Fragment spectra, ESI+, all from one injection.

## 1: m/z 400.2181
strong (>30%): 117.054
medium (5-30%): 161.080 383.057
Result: C16H34NO10+; most likely C16H30O10 as [M+NH4]+. No structure assigned. Class: Carboxylic acids and derivatives. Estimated probability 0.82. Retention 4.5 min.
Fragment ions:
117.054 C5H9O3+
161.080 C7H13O4+
Possible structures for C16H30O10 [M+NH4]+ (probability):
COC(=O)COCCOCCOCCOCCOCCOCC(=O)OC 0.48
O=C(O)CCOCCOCCOCCOCCOCCOCCC(=O)O 0.19
not listed 0.33

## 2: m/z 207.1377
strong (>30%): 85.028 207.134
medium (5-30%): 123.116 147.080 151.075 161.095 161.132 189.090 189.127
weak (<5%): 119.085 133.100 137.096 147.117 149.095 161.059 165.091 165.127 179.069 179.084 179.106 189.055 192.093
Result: Precursor loses H2O to 189.127, CH2O2 to 161.132, C2H6O to 161.095, C4H8 to 151.075. Ranked ion formulas (unconfirmed): C13H19O2+, score 0.89. Under C13H19O2+: assigned ions: 189.127 C13H17O+, 179.106 C11H15O2+, 165.127 C11H17O+, 165.091 C10H13O2+, 161.132 C12H17+, 161.095 C11H13O+, 151.075 C9H11O2+, 149.095 C10H13O+, 147.117 C11H15+, 147.080 C10H11O+, 137.096 C9H13O+, 133.100 C10H13+, 123.116 C9H15+, 119.085 C9H11+, 85.028 C4H5O2+. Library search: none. Retention 4.7 min.

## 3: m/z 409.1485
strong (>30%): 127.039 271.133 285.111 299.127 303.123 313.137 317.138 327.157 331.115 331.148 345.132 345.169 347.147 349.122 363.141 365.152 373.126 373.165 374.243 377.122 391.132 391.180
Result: Precursor loses CH4O to 377.122, 2 H2O to 373.126, CH2O2 to 363.141, CH2O2 + H2O to 345.132. Low-mass fragments fit 127.039 C6H7O3+. No confident formula. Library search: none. Retention 4.8 min.

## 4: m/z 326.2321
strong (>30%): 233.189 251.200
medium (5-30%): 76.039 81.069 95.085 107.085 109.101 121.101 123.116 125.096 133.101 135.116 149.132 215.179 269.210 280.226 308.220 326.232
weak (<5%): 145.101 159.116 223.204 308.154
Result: Tentatively the lipid FA 16:2;O amide of glycine (C18H31NO4, [M+H]+). Estimated probability 0.51. Retention 4.8 min.
Fragment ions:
76.039 C2H6NO2+
81.069 C6H9+
95.085 C7H11+
107.085 C8H11+
109.101 C8H13+
121.101 C9H13+
123.116 C9H15+
125.096 C8H13O+
133.101 C10H13+
135.116 C10H15+
145.101 C11H13+
149.132 C11H17+
159.116 C12H15+
215.179 C16H23+
223.204 C15H27O+
233.189 C16H25O+ loss of C2H7NO3
251.200 C16H27O2+ loss of C2H5NO2
269.210 C16H29O3+ loss of C2H3NO
280.226 C17H30NO2+ loss of CH2O2
308.220 C18H30NO3+ loss of H2O
326.232 precursor

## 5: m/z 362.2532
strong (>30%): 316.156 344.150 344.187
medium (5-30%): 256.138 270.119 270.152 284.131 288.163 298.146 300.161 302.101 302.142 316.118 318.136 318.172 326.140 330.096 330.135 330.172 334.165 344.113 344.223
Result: Ion formula C18H36NO6+; adduct and structure open. A better scan would help confirm this. Retention 4.8 min.

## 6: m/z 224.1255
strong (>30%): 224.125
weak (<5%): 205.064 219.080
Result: Ion formula C10H19NNaO3+; adduct and structure open. Another ion of the same compound would help confirm this. Retention 4.9 min.

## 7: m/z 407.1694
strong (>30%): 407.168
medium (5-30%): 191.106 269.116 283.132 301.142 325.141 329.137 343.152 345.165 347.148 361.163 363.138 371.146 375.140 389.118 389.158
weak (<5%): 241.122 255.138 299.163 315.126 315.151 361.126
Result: C21H27O8+; most likely C21H26O8 as [M+H]+. No structure assigned. Estimated probability 0.76. Retention 5.0 min.
Fragment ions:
191.106 C12H15O2+
241.122 C16H17O2+
269.116 C17H17O3+
283.132 C18H19O3+
299.163 C19H23O3+
301.142 C18H21O4+
325.141 C20H21O4+ loss of CH6O4
329.137 C19H21O5+ loss of C2H6O3
343.152 C20H23O5+ loss of CH2O2 + H2O
347.148 C19H23O6+ loss of C2H4O2
361.126 C19H21O7+ loss of C2H6O
361.163 C20H25O6+ loss of CH2O2
389.158 C21H25O7+ loss of H2O
407.168 precursor

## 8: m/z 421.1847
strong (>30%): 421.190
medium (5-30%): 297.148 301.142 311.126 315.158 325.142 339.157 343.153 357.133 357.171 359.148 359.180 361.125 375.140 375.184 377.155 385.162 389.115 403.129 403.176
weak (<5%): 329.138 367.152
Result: Precursor loses 2 H2O to 385.162, 3 H2O to 367.152. No confident formula. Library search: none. Retention 5.1 min.

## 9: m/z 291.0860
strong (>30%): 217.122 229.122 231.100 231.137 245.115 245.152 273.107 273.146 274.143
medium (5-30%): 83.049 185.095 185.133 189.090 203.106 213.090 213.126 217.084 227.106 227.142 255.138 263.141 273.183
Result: Ion formula probably C15H15O6+. A better scan would help confirm this. Retention 5.1 min.

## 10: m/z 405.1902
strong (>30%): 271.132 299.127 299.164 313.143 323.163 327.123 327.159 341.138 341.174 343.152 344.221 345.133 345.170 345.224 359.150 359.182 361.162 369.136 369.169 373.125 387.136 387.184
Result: Precursor loses 2 H2O to 369.169, CH2O2 + H2O to 341.174. No confident formula. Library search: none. Retention 5.2 min.

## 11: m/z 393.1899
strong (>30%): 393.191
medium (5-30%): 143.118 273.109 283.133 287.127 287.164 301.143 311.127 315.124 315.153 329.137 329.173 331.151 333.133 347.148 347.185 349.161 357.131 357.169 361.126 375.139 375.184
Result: C21H29O7+; most likely C21H28O7 as [M+H]+. No structure assigned. Estimated probability 0.79. Retention 5.2 min.
Fragment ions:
283.133 C18H19O3+
287.127 C17H19O4+
287.164 C18H23O3+
301.143 C18H21O4+ loss of C3H8O3
311.127 C19H19O4+ loss of C2H10O3
329.137 C19H21O5+ loss of C2H8O2
329.173 C20H25O4+ loss of CH2O2 + H2O
333.133 C18H21O6+ loss of C3H8O
347.148 C19H23O6+ loss of C2H6O
347.185 C20H27O5+ loss of CH2O2
357.169 C21H25O5+ loss of 2 H2O
393.191 precursor

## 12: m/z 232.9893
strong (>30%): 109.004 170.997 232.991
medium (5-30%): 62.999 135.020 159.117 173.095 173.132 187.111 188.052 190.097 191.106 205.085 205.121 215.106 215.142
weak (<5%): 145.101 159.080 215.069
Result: Ion formula probably C6H12Cl2O3P+. Retention 5.2 min.

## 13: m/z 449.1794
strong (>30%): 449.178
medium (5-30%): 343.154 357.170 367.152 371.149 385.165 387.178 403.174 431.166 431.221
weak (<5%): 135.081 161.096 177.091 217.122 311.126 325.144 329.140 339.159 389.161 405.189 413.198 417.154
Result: Ion formula probably C23H29O9+. Estimated probability 0.62. Retention 5.2 min.
Fragment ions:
135.081 C9H11O+
161.096 C11H13O+
177.091 C11H13O2+
217.122 C14H17O2+
311.126 C19H19O4+
343.154 C20H23O5+
367.152 C22H23O5+ loss of CH6O4
387.178 C22H27O6+ loss of CH2O3
403.174 C22H27O7+ loss of CH2O2
405.189 C22H29O7+ loss of CO2
417.154 C22H25O8+ loss of CH4O
449.178 precursor

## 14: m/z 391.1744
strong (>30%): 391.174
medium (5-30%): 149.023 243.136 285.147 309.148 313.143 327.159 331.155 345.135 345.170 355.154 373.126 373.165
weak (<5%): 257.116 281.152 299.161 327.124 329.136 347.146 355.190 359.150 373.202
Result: C21H27O7+; most likely C21H26O7 as [M+H]+. No structure assigned. Retention 5.3 min.

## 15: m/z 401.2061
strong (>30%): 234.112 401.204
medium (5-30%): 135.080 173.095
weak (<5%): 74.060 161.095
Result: C22H29N2O5+; most likely C22H28N2O5 as [M+H]+. No structure assigned. Estimated probability 0.86. Retention 5.3 min.
Fragment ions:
74.060 C3H8NO+
135.080 C9H11O+
161.095 C11H13O+
173.095 C12H13O+
234.112 C13H16NO3+
401.204 precursor
Possible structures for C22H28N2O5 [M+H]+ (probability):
CC(Cc1ccc(OCC2CNC(=O)O2)cc1)NCC(O)COc1ccccc1 (in silico) 0.20
not listed 0.80

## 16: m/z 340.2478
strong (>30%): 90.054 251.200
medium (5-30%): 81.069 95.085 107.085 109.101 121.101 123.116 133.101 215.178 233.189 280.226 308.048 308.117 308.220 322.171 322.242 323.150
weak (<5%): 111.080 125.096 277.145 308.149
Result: Tentatively the lipid FA 16:2;O amide of alanine (C19H33NO4, [M+H]+). Estimated probability 0.67. Retention 5.4 min.
Fragment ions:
81.069 C6H9+
90.054 C3H8NO2+
95.085 C7H11+
107.085 C8H11+
109.101 C8H13+
111.080 C7H11O+
121.101 C9H13+
123.116 C9H15+
125.096 C8H13O+
133.101 C10H13+
215.178 C16H23+
233.189 C16H25O+
251.200 C16H27O2+ loss of C3H7NO2
280.226 C17H30NO2+ loss of C2H4O2
308.220 C18H30NO3+ loss of CH4O

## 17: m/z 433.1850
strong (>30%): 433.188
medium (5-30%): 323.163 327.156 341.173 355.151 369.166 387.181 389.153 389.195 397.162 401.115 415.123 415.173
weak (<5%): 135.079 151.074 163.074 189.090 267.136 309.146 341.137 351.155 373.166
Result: Precursor loses H2O to 415.173, 2 H2O to 397.162. No confident formula. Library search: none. Retention 5.4 min.

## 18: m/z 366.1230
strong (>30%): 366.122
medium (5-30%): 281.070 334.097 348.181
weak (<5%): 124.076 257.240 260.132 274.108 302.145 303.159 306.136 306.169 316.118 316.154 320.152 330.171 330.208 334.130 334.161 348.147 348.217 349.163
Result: Precursor loses CH4O to 334.097. Low-mass fragments fit 124.076 C7H10NO+. No confident formula. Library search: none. Retention 5.6 min.

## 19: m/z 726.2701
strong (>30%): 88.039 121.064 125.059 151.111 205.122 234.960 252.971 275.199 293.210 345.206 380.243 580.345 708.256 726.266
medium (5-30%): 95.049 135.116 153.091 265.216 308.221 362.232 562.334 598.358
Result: Precursor loses H2O to 708.256. Low-mass fragments fit 153.091 C9H13O2+, 151.111 C10H15O+, 135.116 C10H15+, 125.059 C7H9O2+, 121.064 C8H9O+, 95.049 C6H7O+, 88.039 C3H6NO2+. No confident formula. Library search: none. Retention 5.6 min.

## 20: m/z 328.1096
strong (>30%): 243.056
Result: Ranked ion formulas (unconfirmed): C18H19NO3P+, score 0.69; C19H19ClNO2+, score 0.29. The first would be C18H18NO3P as [M+H]+. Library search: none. Retention 5.7 min.

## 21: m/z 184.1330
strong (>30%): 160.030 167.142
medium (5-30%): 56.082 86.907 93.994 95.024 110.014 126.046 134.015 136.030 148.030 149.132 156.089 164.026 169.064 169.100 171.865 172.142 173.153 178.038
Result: No confident formula. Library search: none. Retention 5.7 min.

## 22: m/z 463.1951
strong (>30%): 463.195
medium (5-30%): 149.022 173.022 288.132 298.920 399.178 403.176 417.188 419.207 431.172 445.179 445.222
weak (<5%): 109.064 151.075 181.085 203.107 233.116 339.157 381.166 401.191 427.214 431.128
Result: Ion formula probably C24H31O9+. Estimated probability 0.58. Retention 5.9 min.
Fragment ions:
109.064 C7H9O+
149.022 C8H5O3+
151.075 C9H11O2+
181.085 C10H13O3+
203.107 C13H15O2+
233.116 C14H17O3+
339.157 C21H23O4+
399.178 C23H27O6+ loss of CH2O2 + H2O
417.188 C23H29O7+ loss of CH2O2
463.195 precursor

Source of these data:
Source given for the study: environmental samples
MS platform: LTQ Orbitrap Elite
Study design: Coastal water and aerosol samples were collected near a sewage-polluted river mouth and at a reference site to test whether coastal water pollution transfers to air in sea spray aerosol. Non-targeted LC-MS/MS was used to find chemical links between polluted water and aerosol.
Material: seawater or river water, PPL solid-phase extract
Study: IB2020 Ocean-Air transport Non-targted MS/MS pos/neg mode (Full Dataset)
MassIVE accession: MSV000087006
